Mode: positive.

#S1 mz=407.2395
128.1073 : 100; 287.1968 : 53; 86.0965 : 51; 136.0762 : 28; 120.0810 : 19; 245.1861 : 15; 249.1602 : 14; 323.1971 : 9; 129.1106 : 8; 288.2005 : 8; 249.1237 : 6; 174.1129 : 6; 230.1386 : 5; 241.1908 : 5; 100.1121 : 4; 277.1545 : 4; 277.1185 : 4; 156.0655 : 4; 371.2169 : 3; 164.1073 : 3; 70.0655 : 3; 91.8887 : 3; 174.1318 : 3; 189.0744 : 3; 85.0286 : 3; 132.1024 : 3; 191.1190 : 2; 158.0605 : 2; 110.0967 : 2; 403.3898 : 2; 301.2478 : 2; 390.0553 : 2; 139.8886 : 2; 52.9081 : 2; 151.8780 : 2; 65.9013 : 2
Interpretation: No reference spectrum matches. Ranked ion formulas (unconfirmed): C18H35N2O8+ 0.38. Mass differences fit C6H10O5 to 245.1861. Small ions: 174.1129 C8H16NO3+, 136.0762 C8H10NO+, 128.1073 C7H14NO+, 120.0810 C8H10N+, 86.0965 C5H12N+. tR 171 s.

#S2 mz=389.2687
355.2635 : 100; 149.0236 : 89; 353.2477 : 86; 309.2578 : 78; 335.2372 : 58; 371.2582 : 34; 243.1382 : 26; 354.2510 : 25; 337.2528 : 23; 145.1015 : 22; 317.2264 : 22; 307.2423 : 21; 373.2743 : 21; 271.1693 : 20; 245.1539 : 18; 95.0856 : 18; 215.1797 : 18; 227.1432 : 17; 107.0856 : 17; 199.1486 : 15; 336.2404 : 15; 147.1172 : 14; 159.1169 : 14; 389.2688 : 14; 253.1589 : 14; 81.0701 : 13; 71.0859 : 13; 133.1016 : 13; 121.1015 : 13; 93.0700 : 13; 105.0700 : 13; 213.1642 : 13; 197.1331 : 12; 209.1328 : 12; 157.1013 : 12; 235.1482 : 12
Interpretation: The ion is C24H37O4+. tR 243 s.
Peak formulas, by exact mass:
  71.0859 = C5H11+
  81.0701 = C6H9+
  93.0700 = C7H9+
  95.0856 = C7H11+
  105.0700 = C8H9+
  107.0856 = C8H11+
  121.1015 = C9H13+
  133.1016 = C10H13+
  145.1015 = C11H13+
  147.1172 = C11H15+
  149.0236 = C8H5O3+
  157.1013 = C12H13+
  159.1169 = C12H15+
  197.1331 = C15H17+ loss of C9H20O4
  199.1486 = C15H19+ loss of C9H18O4
  209.1328 = C16H17+ loss of C8H20O4
  213.1642 = C16H21+ loss of C8H16O4
  215.1797 = C16H23+ loss of C8H14O4
  227.1432 = C16H19O+ loss of C8H18O3
  243.1382 = C16H19O2+ loss of C8H18O2
  245.1539 = C16H21O2+ loss of C8H16O2
  271.1693 = C18H23O2+ loss of C6H14O2
  307.2423 = C23H31+ loss of CH6O4
  309.2578 = C23H33+ loss of CH4O4
  317.2264 = C24H29+ loss of H8O4
  335.2372 = C24H31O+ loss of 3 H2O
  353.2477 = C24H33O2+ loss of 2 H2O
  371.2582 = C24H35O3+ loss of H2O
  389.2688 = C24H37O4+ precursor

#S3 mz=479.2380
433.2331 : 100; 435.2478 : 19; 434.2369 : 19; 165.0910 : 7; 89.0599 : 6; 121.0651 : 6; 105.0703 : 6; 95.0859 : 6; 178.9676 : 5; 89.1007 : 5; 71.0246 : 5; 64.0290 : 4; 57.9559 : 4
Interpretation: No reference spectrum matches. Formula: undetermined. Mass differences fit CO2 to 435.2478, CH2O2 to 433.2331. Small ions: 121.0651 C8H9O+, 105.0703 C8H9+, 95.0859 C7H11+, 89.0599 C4H9O2+. tR 287 s.

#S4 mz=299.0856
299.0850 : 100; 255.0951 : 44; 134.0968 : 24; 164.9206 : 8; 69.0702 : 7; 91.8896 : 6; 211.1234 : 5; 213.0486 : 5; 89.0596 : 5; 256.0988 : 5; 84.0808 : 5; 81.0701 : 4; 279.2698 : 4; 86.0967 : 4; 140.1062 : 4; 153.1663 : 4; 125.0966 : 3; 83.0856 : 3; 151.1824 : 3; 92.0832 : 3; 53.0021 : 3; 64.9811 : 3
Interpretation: Best ion formula, uncertain: C16H15N2O2S+. Another ion of the same compound would help confirm this. tR 163 s.
Peak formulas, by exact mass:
  53.0021 = C3HO+
  69.0702 = C5H9+
  81.0701 = C6H9+
  211.1234 = C14H15N2+ loss of C2O2S
  213.0486 = C12H9N2S+ loss of C4H6O2
  255.0951 = C15H15N2S+ loss of CO2
  299.0850 = C16H15N2O2S+ precursor

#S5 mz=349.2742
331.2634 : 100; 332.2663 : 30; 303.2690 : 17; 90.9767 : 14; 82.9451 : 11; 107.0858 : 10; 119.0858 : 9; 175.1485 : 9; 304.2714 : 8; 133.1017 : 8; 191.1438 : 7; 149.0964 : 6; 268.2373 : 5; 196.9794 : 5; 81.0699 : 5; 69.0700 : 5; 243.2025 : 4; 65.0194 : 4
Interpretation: Ion C22H37O3+, likely [M+H]+ of C22H36O3; structure open. tR 312 s.
Peak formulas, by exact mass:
  69.0700 = C5H9+
  81.0699 = C6H9+
  107.0858 = C8H11+
  119.0858 = C9H11+
  133.1017 = C10H13+
  149.0964 = C10H13O+
  175.1485 = C13H19+ loss of C9H18O3
  191.1438 = C13H19O+ loss of C9H18O2
  303.2690 = C21H35O+ loss of CH2O2
  331.2634 = C22H35O2+ loss of H2O

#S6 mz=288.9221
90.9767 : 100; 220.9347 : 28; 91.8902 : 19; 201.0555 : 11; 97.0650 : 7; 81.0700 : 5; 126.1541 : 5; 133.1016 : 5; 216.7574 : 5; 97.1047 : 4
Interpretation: Likely inorganic or metal-containing ion. tR 213 s.

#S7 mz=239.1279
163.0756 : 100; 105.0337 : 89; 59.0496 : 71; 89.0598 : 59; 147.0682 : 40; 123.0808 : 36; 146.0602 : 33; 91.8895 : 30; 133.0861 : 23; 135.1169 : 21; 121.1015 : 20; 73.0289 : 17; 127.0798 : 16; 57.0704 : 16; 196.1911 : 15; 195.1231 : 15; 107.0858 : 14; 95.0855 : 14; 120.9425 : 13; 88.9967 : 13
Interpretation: Ion C13H19O4+, likely [M+H]+ of C13H18O4; structure open. tR 234 s.
Peak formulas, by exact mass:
  57.0704 = C4H9+ loss of C9H10O4
  59.0496 = C3H7O+ loss of C10H12O3
  73.0289 = C3H5O2+ loss of C10H14O2
  89.0598 = C4H9O2+ loss of C9H10O2
  95.0855 = C7H11+ loss of C6H8O4
  105.0337 = C7H5O+ loss of C6H14O3
  107.0858 = C8H11+ loss of C5H8O4
  121.1015 = C9H13+ loss of C4H6O4
  123.0808 = C8H11O+ loss of C5H8O3
  133.0861 = C6H13O3+ loss of C7H6O
  135.1169 = C10H15+ loss of C3H4O4
  163.0756 = C10H11O2+ loss of C3H8O2

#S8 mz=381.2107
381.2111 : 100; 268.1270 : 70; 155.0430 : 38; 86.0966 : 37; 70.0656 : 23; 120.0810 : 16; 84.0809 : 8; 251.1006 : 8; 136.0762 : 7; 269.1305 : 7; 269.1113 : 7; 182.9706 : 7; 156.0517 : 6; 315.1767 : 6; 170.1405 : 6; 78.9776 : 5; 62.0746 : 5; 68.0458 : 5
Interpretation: Ion C16H30N4NaO5+, likely [M+Na]+ of C16H30N4O5; structure open. tR 155 s.
Peak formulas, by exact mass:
  70.0656 = C4H8N+
  84.0809 = C5H10N+
  86.0966 = C5H12N+
  120.0810 = C8H10N+
  136.0762 = C8H10NO+
  155.0430 = C4H8N2NaO3+
  251.1006 = C10H16N2NaO4+ loss of C6H14N2O
  268.1270 = C10H19N3NaO4+ loss of C6H11NO
  269.1113 = C10H18N2NaO5+ loss of C6H12N2
  381.2111 = C16H30N4NaO5+ precursor

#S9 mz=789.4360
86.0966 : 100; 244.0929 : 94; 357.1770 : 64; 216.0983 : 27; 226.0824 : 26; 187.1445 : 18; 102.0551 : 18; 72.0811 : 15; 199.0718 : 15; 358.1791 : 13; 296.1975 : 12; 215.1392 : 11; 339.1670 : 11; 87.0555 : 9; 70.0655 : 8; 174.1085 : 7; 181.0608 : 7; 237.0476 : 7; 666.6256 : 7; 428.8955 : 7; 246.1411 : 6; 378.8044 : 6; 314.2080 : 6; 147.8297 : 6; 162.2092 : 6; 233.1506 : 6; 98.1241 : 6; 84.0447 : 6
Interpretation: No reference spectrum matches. Formula: undetermined. Small ions: 102.0551 C4H8NO2+, 87.0555 C3H7N2O+, 86.0966 C5H12N+, 84.0447 C4H6NO+, 72.0811 C4H10N+, 70.0655 C4H8N+. tR 166 s.

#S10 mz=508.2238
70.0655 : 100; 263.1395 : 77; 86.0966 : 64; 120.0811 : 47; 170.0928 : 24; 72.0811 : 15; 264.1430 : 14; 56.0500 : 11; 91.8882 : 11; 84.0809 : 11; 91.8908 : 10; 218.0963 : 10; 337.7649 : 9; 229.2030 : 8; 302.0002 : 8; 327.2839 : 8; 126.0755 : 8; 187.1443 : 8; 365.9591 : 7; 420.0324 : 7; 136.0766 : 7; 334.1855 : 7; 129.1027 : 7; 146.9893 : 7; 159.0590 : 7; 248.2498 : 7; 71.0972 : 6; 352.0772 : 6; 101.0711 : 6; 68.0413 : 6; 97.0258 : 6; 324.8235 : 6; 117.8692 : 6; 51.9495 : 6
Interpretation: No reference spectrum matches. Ranked ion formulas (unconfirmed): C31H30N3O4+ 0.38. Small ions: 170.0928 C7H12N3O2+, 129.1027 C6H13N2O+, 120.0811 C8H10N+, 101.0711 C4H9N2O+, 86.0966 C5H12N+, 84.0809 C5H10N+, 72.0811 C4H10N+, 70.0655 C4H8N+, 56.0500 C3H6N+. tR 168 s.

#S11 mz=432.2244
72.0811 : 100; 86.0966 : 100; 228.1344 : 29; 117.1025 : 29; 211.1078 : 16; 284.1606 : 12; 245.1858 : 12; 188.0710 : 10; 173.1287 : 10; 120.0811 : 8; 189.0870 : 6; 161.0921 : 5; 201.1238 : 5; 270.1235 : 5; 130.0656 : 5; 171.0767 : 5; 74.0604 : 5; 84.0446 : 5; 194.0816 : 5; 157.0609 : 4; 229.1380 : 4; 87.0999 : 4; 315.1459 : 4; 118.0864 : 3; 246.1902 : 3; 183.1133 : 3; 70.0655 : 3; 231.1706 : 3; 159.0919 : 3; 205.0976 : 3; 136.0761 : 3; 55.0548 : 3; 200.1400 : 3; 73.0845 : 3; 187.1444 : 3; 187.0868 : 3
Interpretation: Likely CC(C)C(N)C(=O)NC(CCC(N)=O)C(=O)NC(Cc1c[nH]c2ccccc12)C(=O)O or a close isomer (C21H29N5O5, [M+H]+). tR 155 s.
Peak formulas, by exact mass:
  72.0811 = C4H10N+
  74.0604 = C3H8NO+
  84.0446 = C4H6NO+
  86.0966 = C5H12N+
  117.1025 = C5H13N2O+
  120.0811 = C8H10N+
  130.0656 = C9H8N+
  157.0609 = C6H9N2O3+
  161.0921 = C6H13N2O3+
  171.0767 = C7H11N2O3+
  173.1287 = C8H17N2O2+
  188.0710 = C11H10NO2+
  189.0870 = C7H13N2O4+
  194.0816 = C10H12NO3+
  201.1238 = C9H17N2O3+
  211.1078 = C10H15N2O3+
  228.1344 = C10H18N3O3+
  245.1858 = C12H25N2O3+ loss of C9H5N3O2
  270.1235 = C15H16N3O2+ loss of C6H14N2O3
  284.1606 = C13H22N3O4+ loss of C8H8N2O
Chance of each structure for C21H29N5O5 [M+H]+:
  CC(C)C(N)C(=O)NC(CCC(N)=O)C(=O)NC(Cc1c[nH]c2ccccc12)C(=O)O, p=0.72
  not listed, p=0.28

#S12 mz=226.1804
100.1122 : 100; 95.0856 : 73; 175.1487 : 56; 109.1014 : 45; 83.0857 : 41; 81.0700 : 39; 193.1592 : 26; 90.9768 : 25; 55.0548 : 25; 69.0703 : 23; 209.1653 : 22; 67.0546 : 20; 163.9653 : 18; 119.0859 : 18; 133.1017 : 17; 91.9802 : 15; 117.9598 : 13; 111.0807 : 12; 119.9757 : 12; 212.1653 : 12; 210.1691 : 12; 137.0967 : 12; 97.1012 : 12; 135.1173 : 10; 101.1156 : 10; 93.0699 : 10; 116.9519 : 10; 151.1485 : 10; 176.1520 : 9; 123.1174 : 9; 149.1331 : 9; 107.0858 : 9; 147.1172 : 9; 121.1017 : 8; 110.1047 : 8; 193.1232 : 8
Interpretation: Best ion formula, uncertain: C13H24NO2+. tR 311 s.
Peak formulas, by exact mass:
  55.0548 = C4H7+ loss of C9H17NO2
  67.0546 = C5H7+ loss of C8H17NO2
  69.0703 = C5H9+ loss of C8H15NO2
  81.0700 = C6H9+ loss of C7H15NO2
  83.0857 = C6H11+ loss of C7H13NO2
  93.0699 = C7H9+ loss of C6H15NO2
  95.0856 = C7H11+ loss of C6H13NO2
  97.1012 = C7H13+ loss of C6H11NO2
  100.1122 = C6H14N+ loss of C7H10O2
  107.0858 = C8H11+ loss of C5H13NO2
  109.1014 = C8H13+ loss of C5H11NO2
  111.0807 = C7H11O+ loss of C6H13NO
  119.0859 = C9H11+ loss of C4H13NO2
  121.1017 = C9H13+ loss of C4H11NO2
  123.1174 = C9H15+ loss of C4H9NO2
  133.1017 = C10H13+ loss of C3H11NO2
  135.1173 = C10H15+ loss of C3H9NO2
  137.0967 = C9H13O+ loss of C4H11NO
  147.1172 = C11H15+ loss of C2H9NO2
  149.1331 = C11H17+ loss of C2H7NO2
  151.1485 = C11H19+ loss of C2H5NO2
  212.1653 = C12H22NO2+ loss of CH2

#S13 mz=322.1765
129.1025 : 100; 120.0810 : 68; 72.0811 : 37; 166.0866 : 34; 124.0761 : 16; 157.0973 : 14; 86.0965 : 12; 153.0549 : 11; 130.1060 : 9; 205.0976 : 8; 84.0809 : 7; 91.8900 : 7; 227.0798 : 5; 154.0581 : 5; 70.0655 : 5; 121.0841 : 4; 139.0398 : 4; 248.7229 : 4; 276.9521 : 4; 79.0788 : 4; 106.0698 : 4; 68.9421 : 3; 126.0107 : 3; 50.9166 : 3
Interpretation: [M+H]+ of C16H23N3O4; a weak lead is Val-Gly-Phe, CC(C)C(N)C(=O)NCC(=O)NC(Cc1ccccc1)C(=O)O or something close to it. tR 148 s.
Peak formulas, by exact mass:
  70.0655 = C4H8N+
  72.0811 = C4H10N+
  84.0809 = C5H10N+
  86.0965 = C5H12N+
  120.0810 = C8H10N+
  124.0761 = C7H10NO+ loss of C9H14N2O3
  129.1025 = C6H13N2O+ loss of C10H11NO3
  153.0549 = C8H9O3+ loss of C8H15N3O
  157.0973 = C7H13N2O2+ loss of C9H11NO2
  166.0866 = C9H12NO2+ loss of C7H12N2O2
  205.0976 = C11H13N2O2+ loss of C5H11NO2
Chance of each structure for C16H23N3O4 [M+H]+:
  Val-Gly-Phe, CC(C)C(N)C(=O)NCC(=O)NC(Cc1ccccc1)C(=O)O, p=0.65
  not listed, p=0.35

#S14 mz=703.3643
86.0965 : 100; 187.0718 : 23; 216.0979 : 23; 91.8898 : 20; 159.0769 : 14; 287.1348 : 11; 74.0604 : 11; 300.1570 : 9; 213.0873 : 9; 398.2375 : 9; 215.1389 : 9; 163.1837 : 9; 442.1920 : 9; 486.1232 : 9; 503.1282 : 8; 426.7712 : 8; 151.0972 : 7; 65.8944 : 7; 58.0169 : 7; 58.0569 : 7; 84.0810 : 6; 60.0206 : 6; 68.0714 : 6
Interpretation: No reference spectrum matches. Formula: undetermined. Small ions: 159.0769 C6H11N2O3+, 151.0972 C6H15O4+, 86.0965 C5H12N+, 84.0810 C5H10N+, 74.0604 C3H8NO+. tR 152 s.

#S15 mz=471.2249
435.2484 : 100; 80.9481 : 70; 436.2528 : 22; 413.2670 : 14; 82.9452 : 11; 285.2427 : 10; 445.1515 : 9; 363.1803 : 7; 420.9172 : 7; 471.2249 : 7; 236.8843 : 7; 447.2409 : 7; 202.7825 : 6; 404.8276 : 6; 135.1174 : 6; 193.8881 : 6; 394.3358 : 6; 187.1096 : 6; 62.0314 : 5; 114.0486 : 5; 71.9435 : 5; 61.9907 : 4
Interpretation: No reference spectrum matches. Formula: undetermined. Mass differences fit HCl to 435.2484. Small ions: 135.1174 C10H15+. tR 283 s.

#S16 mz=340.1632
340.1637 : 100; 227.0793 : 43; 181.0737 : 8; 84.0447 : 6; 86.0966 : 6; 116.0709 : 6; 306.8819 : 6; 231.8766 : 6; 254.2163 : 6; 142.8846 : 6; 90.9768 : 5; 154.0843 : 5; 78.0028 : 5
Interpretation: Ion C17H23N3NaO3+, likely [M+Na]+ of C17H23N3O3; structure open. tR 167 s.
Peak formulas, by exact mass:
  84.0447 = C4H6NO+
  86.0966 = C5H12N+
  116.0709 = C5H10NO2+
  154.0843 = C6H13NNaO2+ loss of C11H10N2O
  181.0737 = C10H10N2Na+ loss of C7H13NO3
  227.0793 = C11H12N2NaO2+ loss of C6H11NO
  340.1637 = C17H23N3NaO3+ precursor
Chance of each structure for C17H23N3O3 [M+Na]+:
  H-ile-trp-oh, CCC(C)C(N)C(=O)NC(Cc1c[nH]c2ccccc12)C(=O)O, p=0.30
  Leu-Trp, CC(C)CC(N)C(=O)NC(Cc1c[nH]c2ccccc12)C(=O)O, p=0.13
  tryptophylisoleucine, CCC(C)C(NC(=O)C(N)Cc1c[nH]c2ccccc12)C(=O)O, p=0.04
  not listed, p=0.53

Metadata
Organism or sample type: Homo sapiens
Instrument: Q Exactive
Preparation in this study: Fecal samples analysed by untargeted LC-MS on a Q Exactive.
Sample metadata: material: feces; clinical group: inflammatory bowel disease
Project: IBD Stool Samples Metabolomics
